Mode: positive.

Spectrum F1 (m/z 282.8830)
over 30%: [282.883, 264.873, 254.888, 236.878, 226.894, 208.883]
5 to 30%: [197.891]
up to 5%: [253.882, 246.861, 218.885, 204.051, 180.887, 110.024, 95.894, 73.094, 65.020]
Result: Reads as inorganic or metal-containing ion. Retention 908 s.

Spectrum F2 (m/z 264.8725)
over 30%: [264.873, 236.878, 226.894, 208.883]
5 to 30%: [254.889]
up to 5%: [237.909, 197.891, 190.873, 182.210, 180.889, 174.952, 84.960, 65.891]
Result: Reads as inorganic or metal-containing ion. Retention 907 s.

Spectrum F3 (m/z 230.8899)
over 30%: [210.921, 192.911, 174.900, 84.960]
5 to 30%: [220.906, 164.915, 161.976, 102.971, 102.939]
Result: Reads as inorganic or metal-containing ion. Retention 925 s.

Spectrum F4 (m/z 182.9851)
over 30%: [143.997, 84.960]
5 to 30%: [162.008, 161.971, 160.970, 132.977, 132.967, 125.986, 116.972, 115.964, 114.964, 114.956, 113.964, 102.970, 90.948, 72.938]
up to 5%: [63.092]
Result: Reads as inorganic or metal-containing ion. Retention 917 s.

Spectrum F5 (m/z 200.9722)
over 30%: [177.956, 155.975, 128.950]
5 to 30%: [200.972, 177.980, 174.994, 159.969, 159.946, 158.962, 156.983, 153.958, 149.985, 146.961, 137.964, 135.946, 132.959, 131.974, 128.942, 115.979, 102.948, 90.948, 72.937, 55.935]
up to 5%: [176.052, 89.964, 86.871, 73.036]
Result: Reads as inorganic or metal-containing ion. This scan alone may not settle the call. Retention 923 s.

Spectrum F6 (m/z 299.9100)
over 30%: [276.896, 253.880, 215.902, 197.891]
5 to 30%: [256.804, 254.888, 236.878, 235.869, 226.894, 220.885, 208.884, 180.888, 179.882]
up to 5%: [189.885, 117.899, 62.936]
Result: Reads as inorganic or metal-containing ion. Retention 903 s.

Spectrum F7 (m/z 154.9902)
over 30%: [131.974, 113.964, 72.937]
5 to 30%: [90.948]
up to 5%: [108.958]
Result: Reads as inorganic or metal-containing ion. Retention 902 s.

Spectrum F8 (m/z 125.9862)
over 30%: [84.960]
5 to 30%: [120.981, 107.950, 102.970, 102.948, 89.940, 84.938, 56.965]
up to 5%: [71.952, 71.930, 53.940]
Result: Reads as inorganic or metal-containing ion. Retention 908 s.

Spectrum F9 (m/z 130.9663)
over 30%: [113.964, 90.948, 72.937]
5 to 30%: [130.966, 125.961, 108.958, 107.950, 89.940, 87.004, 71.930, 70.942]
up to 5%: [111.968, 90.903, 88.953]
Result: Reads as inorganic or metal-containing ion. Retention 909 s.

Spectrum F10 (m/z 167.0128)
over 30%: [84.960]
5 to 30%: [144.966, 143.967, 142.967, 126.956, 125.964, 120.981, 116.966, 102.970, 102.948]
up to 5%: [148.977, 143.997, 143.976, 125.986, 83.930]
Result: Reads as inorganic or metal-containing ion. Retention 917 s.

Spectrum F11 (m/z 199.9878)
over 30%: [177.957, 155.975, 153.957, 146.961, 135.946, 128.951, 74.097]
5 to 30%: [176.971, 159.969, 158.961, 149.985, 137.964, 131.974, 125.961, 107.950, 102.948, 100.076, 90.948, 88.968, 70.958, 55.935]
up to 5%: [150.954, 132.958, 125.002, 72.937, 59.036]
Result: Reads as inorganic or metal-containing ion. Retention 902 s.

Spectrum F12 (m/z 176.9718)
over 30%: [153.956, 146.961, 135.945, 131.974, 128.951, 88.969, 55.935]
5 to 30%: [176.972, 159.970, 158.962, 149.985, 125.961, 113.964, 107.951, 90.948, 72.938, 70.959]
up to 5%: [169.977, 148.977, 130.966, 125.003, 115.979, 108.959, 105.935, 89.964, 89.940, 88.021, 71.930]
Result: Reads as inorganic or metal-containing ion. Retention 905 s.

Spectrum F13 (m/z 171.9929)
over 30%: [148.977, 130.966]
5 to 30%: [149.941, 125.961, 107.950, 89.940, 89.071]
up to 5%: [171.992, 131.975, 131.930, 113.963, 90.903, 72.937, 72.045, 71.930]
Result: Reads as inorganic or metal-containing ion. Retention 916 s.

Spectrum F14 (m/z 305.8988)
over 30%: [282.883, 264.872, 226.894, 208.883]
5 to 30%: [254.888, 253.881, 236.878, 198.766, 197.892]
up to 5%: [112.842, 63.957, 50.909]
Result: Reads as inorganic or metal-containing ion. Retention 914 s.

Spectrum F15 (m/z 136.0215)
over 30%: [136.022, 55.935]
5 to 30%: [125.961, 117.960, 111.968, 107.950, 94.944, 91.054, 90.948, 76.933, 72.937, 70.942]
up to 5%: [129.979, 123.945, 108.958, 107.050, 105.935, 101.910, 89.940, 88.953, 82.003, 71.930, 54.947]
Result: Reads as inorganic or metal-containing ion. Retention 916 s.

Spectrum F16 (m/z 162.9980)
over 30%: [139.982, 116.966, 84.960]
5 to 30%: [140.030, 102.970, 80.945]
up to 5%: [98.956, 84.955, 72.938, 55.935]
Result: Reads as inorganic or metal-containing ion. Retention 920 s.

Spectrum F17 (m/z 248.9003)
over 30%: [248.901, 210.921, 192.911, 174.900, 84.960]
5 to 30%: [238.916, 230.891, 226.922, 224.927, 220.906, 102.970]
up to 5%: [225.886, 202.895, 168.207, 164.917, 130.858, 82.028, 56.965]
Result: Reads as inorganic or metal-containing ion. Retention 922 s.

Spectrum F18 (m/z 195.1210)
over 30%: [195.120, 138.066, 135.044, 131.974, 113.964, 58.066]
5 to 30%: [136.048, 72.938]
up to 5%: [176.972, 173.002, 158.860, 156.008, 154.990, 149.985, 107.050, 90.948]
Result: Ion formula C11H16NO2+; adduct and structure open. What was isolated is the M+1 isotope of that ion. Retention 910 s.

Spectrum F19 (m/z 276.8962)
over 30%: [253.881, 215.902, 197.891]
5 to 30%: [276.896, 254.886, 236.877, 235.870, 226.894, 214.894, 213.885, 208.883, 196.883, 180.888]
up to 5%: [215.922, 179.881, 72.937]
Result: Reads as inorganic or metal-containing ion. Retention 907 s.

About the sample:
Mass spectrometer: Q Exactive
Study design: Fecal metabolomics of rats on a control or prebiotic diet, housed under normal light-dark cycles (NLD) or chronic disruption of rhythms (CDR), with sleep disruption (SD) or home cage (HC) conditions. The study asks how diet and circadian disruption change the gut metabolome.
Sample metadata: run type: blank
Study: ONR Primary - Rat - fecal
